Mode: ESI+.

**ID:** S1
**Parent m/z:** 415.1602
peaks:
m/z 69.0342, Int. 207 (C4H5O+)
m/z 73.0292, Int. 77 (C3H5O2+)
m/z 81.0342, Int. 119 (C5H5O+)
m/z 85.0290, Int. 676 (C4H5O2+)
m/z 87.0446, Int. 260 (C4H7O2+)
m/z 97.0288, Int. 195 (C5H5O2+)
m/z 103.0395, Int. 178 (C4H7O3+)
m/z 109.0286, Int. 66 (C6H5O2+)
m/z 115.0393, Int. 999 (C5H7O3+)
m/z 127.0391, Int. 293 (C6H7O3+)
m/z 133.0496, Int. 244 (C5H9O4+)
m/z 145.0495, Int. 348 (C6H9O4+)
m/z 247.0964, Int. 67 (C14H15O4+)
m/z 277.0920, Int. 70 (C11H17O8+)
Result: Likely formula C19H26O10 ([M+H]+, ion C19H27O10+). Confidence 0.84. CE 27.5.
Candidates, with the chance of each: Darendoside A, OCC1OC(OCCc2ccc(O)cc2)C(OC2OCC(O)(CO)C2O)C(O)C1O as [M+H-H2O]+ (7%); C=Cc1ccc(OC2OC(COC3OCC(O)(CO)C3O)C(O)C(O)C2O)cc1 as [M+H]+ (6%); something else (87%)

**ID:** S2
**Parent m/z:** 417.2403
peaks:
m/z 55.0551, Int. 103 (C4H7+)
m/z 67.0551, Int. 513 (C5H7+)
m/z 69.0707, Int. 117 (C5H9+)
m/z 79.0549, Int. 164 (C6H7+)
m/z 81.0706, Int. 638 (C6H9+)
m/z 91.0549, Int. 105 (C7H7+)
m/z 93.0704, Int. 165 (C7H9+)
m/z 95.0861, Int. 523 (C7H11+)
m/z 98.9847, Int. 803 (H4O4P+)
m/z 109.1015, Int. 250 (C8H13+)
m/z 121.1014, Int. 118 (C9H13+)
m/z 155.0104, Int. 999 (C3H8O5P+)
m/z 245.2266, Int. 245 (C18H29+)
m/z 263.2371, Int. 456 (C18H31O+)
Result: Tentative composition C21H38O6P+. Confidence 0.64. CE 27.5.
Candidates for C21H37O6P [M+H]+, with the chance of each: CPA(18:2(9Z,12Z)/0:0), CCCCCC=CCC=CCCCCCCCC(=O)OCC1COP(=O)(O)O1 (43%); something else (57%)

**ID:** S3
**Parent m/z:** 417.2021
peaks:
m/z 84.0814, Int. 999 (C5H10N+)
m/z 127.1232, Int. 483 (C7H15N2+)
m/z 191.0702, Int. 50 (C11H11O3+)
m/z 417.2034, Int. 114 (precursor)
Result: Tentative composition C22H29N2O6+. Confidence 0.62. CE 27.5.

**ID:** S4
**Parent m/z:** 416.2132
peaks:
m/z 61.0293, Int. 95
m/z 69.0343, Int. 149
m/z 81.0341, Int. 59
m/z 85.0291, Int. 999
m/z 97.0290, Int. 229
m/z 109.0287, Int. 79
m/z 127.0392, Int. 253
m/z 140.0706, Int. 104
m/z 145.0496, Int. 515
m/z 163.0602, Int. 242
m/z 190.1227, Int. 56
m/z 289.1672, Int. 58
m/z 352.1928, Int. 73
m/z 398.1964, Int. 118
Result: By mass alone: 163.0602 C6H11O5+, 145.0496 C6H9O4+, 140.0706 C7H10NO2+, 127.0392 C6H7O3+, 109.0287 C6H5O2+, 97.0290 C5H5O2+, 81.0341 C5H5O+. Often a marker: 163.0602 (hexose oxonium); isomers are possible. CE 27.5.

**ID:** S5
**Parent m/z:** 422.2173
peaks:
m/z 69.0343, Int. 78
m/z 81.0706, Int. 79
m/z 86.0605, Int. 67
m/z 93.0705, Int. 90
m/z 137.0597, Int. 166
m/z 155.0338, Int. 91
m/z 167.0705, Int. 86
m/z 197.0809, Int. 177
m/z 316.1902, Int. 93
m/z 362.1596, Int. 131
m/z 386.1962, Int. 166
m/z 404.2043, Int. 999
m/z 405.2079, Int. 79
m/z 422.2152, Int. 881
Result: Likely formula C22H31NO7 ([M+H]+, ion C22H32NO7+). CE 27.5.

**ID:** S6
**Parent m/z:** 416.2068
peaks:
m/z 69.0343, Int. 109 (C4H5O+)
m/z 80.0502, Int. 63 (C5H6N+)
m/z 94.0657, Int. 51 (C6H8N+)
m/z 122.0966, Int. 124 (C8H12N+)
m/z 134.0964, Int. 37 (C9H12N+)
m/z 150.0913, Int. 101 (C9H12NO+)
m/z 168.1021, Int. 62 (C9H14NO2+)
m/z 182.1176, Int. 25 (C10H16NO2+)
m/z 208.1333, Int. 40 (C12H18NO2+)
m/z 247.0961, Int. 32 (C14H15O4+)
m/z 249.1121, Int. 68 (C14H17O4+)
m/z 284.1280, Int. 23 (C17H18NO3+)
m/z 358.1644, Int. 45 (C20H24NO5+)
m/z 416.2067, Int. 999 (precursor)
Result: [M+H]+ of C23H29NO6; a weak lead is COC1=C(C)C(=O)OC1=C1OC2=CCCN3C(C4CC(C)C(=O)O4)CCC3C2C1C or something close to it. Confidence 0.50. CE 27.5.
Candidates for C23H29NO6 [M+H]+, with the chance of each: COC1=C(C)C(=O)OC1=C1OC2=CCCN3C(C4CC(C)C(=O)O4)CCC3C2C1C (35%); COCCC=CC12C3CC4C5C(C)C(=C6OC(=O)C(C)=C6OC)OC5(O3)C1CCN42 (4%); something else (61%)

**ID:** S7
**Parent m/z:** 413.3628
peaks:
m/z 55.0551, Int. 685 (C4H7+)
m/z 57.0344, Int. 276 (C3H5O+)
m/z 57.0708, Int. 642 (C4H9+)
m/z 67.0551, Int. 275 (C5H7+)
m/z 69.0707, Int. 857 (C5H9+)
m/z 71.0863, Int. 363 (C5H11+)
m/z 81.0706, Int. 343 (C6H9+)
m/z 83.0862, Int. 565 (C6H11+)
m/z 85.1018, Int. 175 (C6H13+)
m/z 93.0704, Int. 183 (C7H9+)
m/z 95.0861, Int. 318 (C7H11+)
m/z 97.1017, Int. 345 (C7H13+)
m/z 109.1016, Int. 169 (C8H13+)
m/z 413.3630, Int. 999 (precursor)
Result: Composition C25H49O4+; not identified further. Confidence 1.00. CE 27.5.

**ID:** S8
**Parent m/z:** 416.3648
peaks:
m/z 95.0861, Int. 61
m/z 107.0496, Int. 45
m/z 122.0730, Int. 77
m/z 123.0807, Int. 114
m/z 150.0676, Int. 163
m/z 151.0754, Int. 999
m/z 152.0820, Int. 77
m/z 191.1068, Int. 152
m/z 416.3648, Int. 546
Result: By mass alone: 152.0820 C7H10N3O+, 123.0807 C8H11O+, 95.0861 C7H11+. CE 27.5.

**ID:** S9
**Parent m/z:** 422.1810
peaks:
m/z 69.0343, Int. 46 (C4H5O+)
m/z 71.0499, Int. 22 (C4H7O+)
m/z 79.0550, Int. 29 (C6H7+)
m/z 91.0549, Int. 26 (C7H7+)
m/z 95.0496, Int. 20 (C6H7O+)
m/z 106.0657, Int. 34 (C7H8N+)
m/z 112.0761, Int. 20 (C6H10NO+)
m/z 121.0287, Int. 29 (C7H5O2+)
m/z 150.0912, Int. 23 (C9H12NO+)
m/z 182.1177, Int. 41 (C10H16NO2+)
m/z 222.1122, Int. 31 (C12H16NO3+)
m/z 232.1328, Int. 22 (C14H18NO2+)
m/z 376.2114, Int. 43
m/z 422.1801, Int. 999 (precursor)
Result: Tentative composition C21H28NO8+. Confidence 0.71. CE 27.5.

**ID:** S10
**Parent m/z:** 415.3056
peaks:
m/z 55.0551, Int. 45 (C4H7+)
m/z 57.0344, Int. 431 (C3H5O+)
m/z 61.0293, Int. 96 (C2H5O2+)
m/z 67.0551, Int. 44 (C5H7+)
m/z 69.0707, Int. 67 (C5H9+)
m/z 81.0706, Int. 72 (C6H9+)
m/z 83.0862, Int. 61 (C6H11+)
m/z 95.0860, Int. 59 (C7H11+)
m/z 97.1017, Int. 58 (C7H13+)
m/z 117.0549, Int. 999 (C5H9O3+)
m/z 119.0858, Int. 574 (C9H11+)
m/z 397.2953, Int. 148 (C23H41O5+)
Result: Tentative composition C23H43O6+. CE 27.5.

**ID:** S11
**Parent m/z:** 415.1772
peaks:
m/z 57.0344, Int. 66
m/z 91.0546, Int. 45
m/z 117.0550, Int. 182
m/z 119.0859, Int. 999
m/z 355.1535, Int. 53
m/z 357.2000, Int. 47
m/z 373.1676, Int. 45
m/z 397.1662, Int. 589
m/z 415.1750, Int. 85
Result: Tentative formulas, best first: C21H24FN4O4+, score 0.78; C24H23N4O3+, score 0.21. Top candidate: [M+H]+ of C21H23FN4O4. Assuming C21H24FN4O4+: fragments: 397.1662 C21H22FN4O3+, 373.1676 C19H22FN4O3+, 117.0550 C5H9O3+, 57.0344 C3H5O+. Neutral losses: H2O to 397.1662. CE 27.5.

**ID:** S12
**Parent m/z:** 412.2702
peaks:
m/z 70.0659, Int. 28 (C4H8N+)
m/z 95.0861, Int. 24 (C7H11+)
m/z 131.0494, Int. 22 (C9H7O+)
m/z 136.1121, Int. 45 (C9H14N+)
m/z 142.0863, Int. 19 (C7H12NO2+)
m/z 182.1176, Int. 83 (C10H16NO2+)
m/z 184.1336, Int. 46 (C10H18NO2+)
m/z 200.1283, Int. 37 (C10H18NO3+)
m/z 320.2217, Int. 28 (C19H30NO3+)
m/z 376.2480, Int. 137 (C22H34NO4+)
m/z 394.1999, Int. 32
m/z 394.2576, Int. 266 (C22H36NO5+)
m/z 395.2617, Int. 20
m/z 412.2677, Int. 999 (precursor)
Result: Likely formula C22H37NO6 ([M+H]+, ion C22H38NO6+). Confidence 0.84. CE 27.5.

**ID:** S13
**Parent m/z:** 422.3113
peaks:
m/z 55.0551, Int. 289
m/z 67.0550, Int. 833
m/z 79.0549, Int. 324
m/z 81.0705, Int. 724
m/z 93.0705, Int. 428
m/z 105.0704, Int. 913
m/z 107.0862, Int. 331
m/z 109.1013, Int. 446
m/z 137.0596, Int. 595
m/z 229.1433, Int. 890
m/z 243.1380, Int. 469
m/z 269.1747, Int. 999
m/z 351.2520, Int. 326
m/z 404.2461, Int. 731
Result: Tentative formulas, best first: C21H44NO7+, score 0.25. By mass alone: 109.1013 C8H13+, 105.0704 C8H9+. CE 27.5.

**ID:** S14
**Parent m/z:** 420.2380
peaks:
m/z 69.0342, Int. 28 (C4H5O+)
m/z 70.0659, Int. 36 (C4H8N+)
m/z 81.0705, Int. 20 (C6H9+)
m/z 122.0967, Int. 55 (C8H12N+)
m/z 127.0391, Int. 23 (C6H7O3+)
m/z 137.0599, Int. 22 (C8H9O2+)
m/z 150.0915, Int. 26 (C9H12NO+)
m/z 167.0704, Int. 97 (C9H11O3+)
m/z 182.1175, Int. 54 (C10H16NO2+)
m/z 251.1273, Int. 22 (C14H19O4+)
m/z 264.1953, Int. 21 (C16H26NO2+)
m/z 292.1905, Int. 99 (C17H26NO3+)
m/z 346.2003, Int. 21 (C20H28NO4+)
m/z 420.2384, Int. 999 (precursor)
Result: Tentatively COC1=C(C)C(=O)OC1C1OC2CCCN3C(C4CC(C)C(=O)O4)CCC3C2C1C (C23H33NO6, [M+H]+). Confidence 0.62. CE 27.5.
Candidates for C23H33NO6 [M+H]+, with the chance of each: COC1=C(C)C(=O)OC1C1OC2CCCN3C(C4CC(C)C(=O)O4)CCC3C2C1C (62%); COc1c(C(=O)C(C)C2CCCCN3C(C4CC(C)C(=O)O4)CCC23)oc(O)c1C (in silico) (3%); something else (35%)

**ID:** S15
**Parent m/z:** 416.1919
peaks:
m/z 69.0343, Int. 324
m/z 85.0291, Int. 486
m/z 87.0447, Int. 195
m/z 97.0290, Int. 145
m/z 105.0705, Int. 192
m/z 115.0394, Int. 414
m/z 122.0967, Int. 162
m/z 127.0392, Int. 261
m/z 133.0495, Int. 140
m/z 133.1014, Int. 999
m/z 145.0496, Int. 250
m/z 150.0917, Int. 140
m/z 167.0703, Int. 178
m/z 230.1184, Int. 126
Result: By mass alone: 150.0917 C9H12NO+, 145.0496 C6H9O4+, 133.1014 C10H13+, 133.0495 C5H9O4+, 127.0392 C6H7O3+, 122.0967 C8H12N+, 115.0394 C5H7O3+, 105.0705 C8H9+, 97.0290 C5H5O2+. CE 27.5.

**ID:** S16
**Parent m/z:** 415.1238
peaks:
m/z 69.0343, Int. 339 (C4H5O+)
m/z 73.0291, Int. 116 (C3H5O2+)
m/z 81.0342, Int. 203 (C5H5O+)
m/z 85.0291, Int. 999 (C4H5O2+)
m/z 87.0447, Int. 303 (C4H7O2+)
m/z 89.0603, Int. 424 (C4H9O2+)
m/z 97.0289, Int. 398 (C5H5O2+)
m/z 109.0288, Int. 130 (C6H5O2+)
m/z 115.0393, Int. 995 (C5H7O3+)
m/z 121.0287, Int. 111 (C7H5O2+)
m/z 127.0392, Int. 490 (C6H7O3+)
m/z 133.0497, Int. 242 (C5H9O4+)
m/z 133.0860, Int. 240 (C6H13O3+)
m/z 145.0496, Int. 680 (C6H9O4+)
Result: Likely formula C18H22O11 ([M+H]+, ion C18H23O11+). Confidence 0.84. CE 27.5.

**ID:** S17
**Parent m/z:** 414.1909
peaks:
m/z 82.0658, Int. 190 (C5H8N+)
m/z 83.0736, Int. 346
m/z 95.0860, Int. 92 (C7H11+)
m/z 111.0444, Int. 52 (C6H7O2+)
m/z 120.0810, Int. 52 (C8H10N+)
m/z 122.0966, Int. 122 (C8H12N+)
m/z 123.0442, Int. 63 (C7H7O2+)
m/z 151.0754, Int. 48 (C9H11O2+)
m/z 180.1018, Int. 480 (C10H14NO2+)
m/z 218.1175, Int. 333 (C13H16NO2+)
m/z 316.1541, Int. 999 (C18H22NO4+)
m/z 317.1572, Int. 61
m/z 414.1909, Int. 92 (precursor)
Result: Likely formula C23H27NO6 ([M+H]+, ion C23H28NO6+). Confidence 0.90. CE 27.5.
Candidates for C23H27NO6 [M+H]+, with the chance of each: COC1=C(C)C(=O)OC1=C1OC2=CCCN3C(C4C=C(C)C(=O)O4)CCC3C2C1C (in silico) (13%); something else (87%)

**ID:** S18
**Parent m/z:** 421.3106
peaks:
m/z 57.0708, Int. 139 (C4H9+)
m/z 71.0863, Int. 116 (C5H11+)
m/z 89.0604, Int. 224
m/z 95.0861, Int. 88 (C7H11+)
m/z 105.0704, Int. 95 (C8H9+)
m/z 107.0859, Int. 103 (C8H11+)
m/z 109.1015, Int. 110 (C8H13+)
m/z 119.0858, Int. 103 (C9H11+)
m/z 133.0862, Int. 119
m/z 137.0962, Int. 109 (C9H13O+)
m/z 165.0912, Int. 999 (C10H13O2+)
m/z 205.1223, Int. 231 (C13H17O2+)
m/z 341.2659, Int. 134
m/z 421.3093, Int. 225 (precursor)
Result: Tentative composition C29H41O2+. Confidence 0.76. CE 27.5.
Candidates, with the chance of each: CC(C)=CCCC(C)=CC=CC(C)=CC=CC1(C)CCc2c(C)c(O)c(C)c(C)c2O1 as [M+H]+ (19%); COc1cc(C)c(OC)c(CC=C(C)CC(O)C=C(C)CCC=C(C)C(O)CC=C(C)C)c1 as [M+H-2H2O]+ (in silico) (5%); CC(=CCCC(C)=CCCC1(C)CCc2c(C)c(O)c(C)c(C)c2O1)CCC=C(CO)CO as [M+H-2H2O]+ (3%); something else (73%)

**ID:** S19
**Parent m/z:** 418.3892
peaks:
m/z 57.0708, Int. 63 (C4H9+)
m/z 70.0659, Int. 224 (C4H8N+)
m/z 71.0863, Int. 25 (C5H11+)
m/z 86.0969, Int. 27 (C5H12N+)
m/z 88.0763, Int. 82 (C4H10NO+)
m/z 102.0918, Int. 48 (C5H12NO+)
m/z 132.1020, Int. 85 (C6H14NO2+)
m/z 146.1175, Int. 84 (C7H16NO2+)
m/z 246.1487, Int. 34
m/z 312.3258, Int. 161 (C20H42NO+)
m/z 320.1854, Int. 52
m/z 344.1852, Int. 45
m/z 356.3520, Int. 376 (C22H46NO2+)
m/z 418.3887, Int. 999 (precursor)
Result: [M+H]+ of C24H51NO4; probably CCCCCCCCCCCCCCCCN(CCOCCO)CCOCCO or a near isomer. Likely class: Organonitrogen compounds. Confidence 0.72. CE 27.5.
Candidates for C24H51NO4 [M+H]+, with the chance of each: CCCCCCCCCCCCCCCCN(CCOCCO)CCOCCO (72%); something else (28%)

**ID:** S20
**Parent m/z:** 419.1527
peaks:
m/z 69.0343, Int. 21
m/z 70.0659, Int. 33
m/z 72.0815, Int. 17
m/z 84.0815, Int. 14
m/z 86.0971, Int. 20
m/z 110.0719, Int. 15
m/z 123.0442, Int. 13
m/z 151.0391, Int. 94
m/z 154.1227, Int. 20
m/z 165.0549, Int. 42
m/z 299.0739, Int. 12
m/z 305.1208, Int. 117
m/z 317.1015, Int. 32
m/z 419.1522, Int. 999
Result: By mass alone: 154.1227 C9H16NO+, 123.0442 C7H7O2+. CE 27.5.

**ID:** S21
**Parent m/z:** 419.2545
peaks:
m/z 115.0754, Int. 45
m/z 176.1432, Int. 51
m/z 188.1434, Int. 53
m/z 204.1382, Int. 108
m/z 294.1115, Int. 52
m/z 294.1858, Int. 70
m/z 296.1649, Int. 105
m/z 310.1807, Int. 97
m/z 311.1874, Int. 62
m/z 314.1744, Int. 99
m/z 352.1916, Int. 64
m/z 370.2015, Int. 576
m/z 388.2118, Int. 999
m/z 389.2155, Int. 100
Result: Tentative formulas, best first: C23H35N2O5+, score 0.38. Neutral losses: CH5N to 388.2118. CE 27.5.

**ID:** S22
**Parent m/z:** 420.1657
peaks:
m/z 69.0344, Int. 126 (C4H5O+)
m/z 107.0735, Int. 121 (C7H9N+•)
m/z 176.0709, Int. 150 (C10H10NO2+)
m/z 204.0652, Int. 105 (C11H10NO3+)
m/z 214.0863, Int. 81 (C13H12NO2+)
m/z 218.0812, Int. 88 (C12H12NO3+)
m/z 246.1126, Int. 171 (C14H16NO3+)
m/z 260.0915, Int. 201 (C14H14NO4+)
m/z 261.0995, Int. 313 (C14H15NO4+•)
m/z 274.1072, Int. 123 (C15H16NO4+)
m/z 279.1108, Int. 100 (C14H17NO5+•)
m/z 292.1179, Int. 425 (C15H18NO5+)
m/z 388.1391, Int. 878 (C20H22NO7+)
m/z 420.1647, Int. 999 (precursor)
Result: Tentative composition C21H26NO8+. Confidence 0.62. CE 27.5.

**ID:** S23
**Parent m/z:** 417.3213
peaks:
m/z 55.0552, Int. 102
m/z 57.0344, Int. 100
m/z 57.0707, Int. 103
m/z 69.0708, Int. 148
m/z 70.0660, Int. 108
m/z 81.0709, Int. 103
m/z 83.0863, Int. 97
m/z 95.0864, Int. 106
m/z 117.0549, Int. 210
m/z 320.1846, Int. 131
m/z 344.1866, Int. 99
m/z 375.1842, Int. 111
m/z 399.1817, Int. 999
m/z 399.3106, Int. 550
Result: Neutral losses: H2O to 399.3106. By mass alone: 117.0549 C5H9O3+. CE 27.5.

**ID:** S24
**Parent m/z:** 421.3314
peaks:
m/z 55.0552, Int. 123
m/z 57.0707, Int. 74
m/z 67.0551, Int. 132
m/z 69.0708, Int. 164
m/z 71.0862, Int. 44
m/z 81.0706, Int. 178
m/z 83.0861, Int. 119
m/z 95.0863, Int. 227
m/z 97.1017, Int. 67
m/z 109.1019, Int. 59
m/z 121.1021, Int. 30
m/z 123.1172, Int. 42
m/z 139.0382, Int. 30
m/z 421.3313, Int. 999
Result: By mass alone: 123.1172 C9H15+, 97.1017 C7H13+, 83.0861 C6H11+. CE 27.5.

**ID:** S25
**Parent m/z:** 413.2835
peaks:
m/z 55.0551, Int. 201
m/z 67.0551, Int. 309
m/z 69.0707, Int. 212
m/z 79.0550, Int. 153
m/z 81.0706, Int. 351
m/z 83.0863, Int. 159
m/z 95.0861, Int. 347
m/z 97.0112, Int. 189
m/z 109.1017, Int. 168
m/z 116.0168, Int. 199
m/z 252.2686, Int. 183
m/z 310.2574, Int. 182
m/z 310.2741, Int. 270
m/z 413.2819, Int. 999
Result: By mass alone: 109.1017 C8H13+, 95.0861 C7H11+. CE 27.5.

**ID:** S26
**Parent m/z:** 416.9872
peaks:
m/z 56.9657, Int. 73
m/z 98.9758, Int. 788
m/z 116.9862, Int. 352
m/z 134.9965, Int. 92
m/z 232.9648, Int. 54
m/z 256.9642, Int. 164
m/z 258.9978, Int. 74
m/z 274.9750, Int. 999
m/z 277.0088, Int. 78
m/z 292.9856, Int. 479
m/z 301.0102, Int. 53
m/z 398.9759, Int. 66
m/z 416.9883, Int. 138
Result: Likely calcium adduct ion: CaC15H9N2O10+. Confidence 0.58. CE 27.5.

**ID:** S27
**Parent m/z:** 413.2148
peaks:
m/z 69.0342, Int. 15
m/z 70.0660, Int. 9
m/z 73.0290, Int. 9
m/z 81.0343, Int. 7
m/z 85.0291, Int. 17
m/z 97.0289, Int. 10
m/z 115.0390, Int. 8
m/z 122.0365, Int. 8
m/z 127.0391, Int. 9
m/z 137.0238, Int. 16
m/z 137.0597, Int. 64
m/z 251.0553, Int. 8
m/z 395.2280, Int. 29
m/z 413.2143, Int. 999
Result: By mass alone: 127.0391 C6H7O3+, 115.0390 C5H7O3+, 97.0289 C5H5O2+, 73.0290 C3H5O2+. CE 27.5.

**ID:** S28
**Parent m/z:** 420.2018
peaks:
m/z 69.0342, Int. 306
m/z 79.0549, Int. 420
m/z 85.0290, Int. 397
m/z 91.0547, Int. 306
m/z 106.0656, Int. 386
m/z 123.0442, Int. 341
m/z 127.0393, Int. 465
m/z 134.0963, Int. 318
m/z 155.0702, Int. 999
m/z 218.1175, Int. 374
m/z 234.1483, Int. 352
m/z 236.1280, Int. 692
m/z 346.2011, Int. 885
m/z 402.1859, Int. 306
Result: Neutral losses: C2H2O3 to 346.2011. By mass alone: 155.0702 C8H11O3+, 134.0963 C9H12N+, 127.0393 C6H7O3+, 123.0442 C7H7O2+, 106.0656 C7H8N+, 91.0547 C7H7+, 85.0290 C4H5O2+. Often a marker: 91.0547 (benzyl or tropylium); isomers are possible. CE 27.5.

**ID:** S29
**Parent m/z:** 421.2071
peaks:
m/z 55.0551, Int. 41 (C4H7+)
m/z 69.0343, Int. 58 (C4H5O+)
m/z 69.0707, Int. 78 (C5H9+)
m/z 71.0863, Int. 536 (C5H11+)
m/z 83.0862, Int. 42 (C6H11+)
m/z 85.0291, Int. 97 (C4H5O2+)
m/z 87.0083, Int. 62 (C3H3O3+)
m/z 97.0290, Int. 49 (C5H5O2+)
m/z 99.0809, Int. 999 (C6H11O+)
m/z 105.0187, Int. 40 (C3H5O4+)
m/z 127.0392, Int. 69 (C6H7O3+)
m/z 129.1276, Int. 115 (C8H17O+)
m/z 173.1537, Int. 330 (C10H21O2+)
m/z 404.2072, Int. 68
Result: Likely formula C19H32O10 ([M+H]+, ion C19H33O10+). Confidence 0.81. CE 27.5.

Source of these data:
Species named by the depositors: Stemona japonica
MS platform: Q Exactive
Dataset: Reference metabolome of Stemona japonica, several tissues, redundant spectra removed
